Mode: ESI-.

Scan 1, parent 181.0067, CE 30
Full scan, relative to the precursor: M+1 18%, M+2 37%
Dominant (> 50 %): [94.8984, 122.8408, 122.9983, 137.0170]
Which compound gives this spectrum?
Composition C9H6ClO2-; not identified further. Possibly formed in the source. Some main peaks are unassigned, so the spectrum may be mixed. Elutes at 1.7 min.

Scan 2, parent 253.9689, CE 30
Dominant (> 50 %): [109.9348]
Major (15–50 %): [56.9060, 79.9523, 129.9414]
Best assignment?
Likely inorganic or metal-containing ion. Estimated probability 0.65. Elutes at 1.7 min.

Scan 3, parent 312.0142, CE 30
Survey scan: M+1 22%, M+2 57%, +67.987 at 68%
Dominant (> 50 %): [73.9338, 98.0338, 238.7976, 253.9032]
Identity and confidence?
Likely inorganic or metal-containing ion. Estimated probability 0.65. Elutes at 1.8 min.

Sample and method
Acquired on: Thermo Orbitrap Exploris 120
Material: sterilized milk culture
Strain: isolate DR1
Group: thermophile
Method: negative ion mode
Treatment: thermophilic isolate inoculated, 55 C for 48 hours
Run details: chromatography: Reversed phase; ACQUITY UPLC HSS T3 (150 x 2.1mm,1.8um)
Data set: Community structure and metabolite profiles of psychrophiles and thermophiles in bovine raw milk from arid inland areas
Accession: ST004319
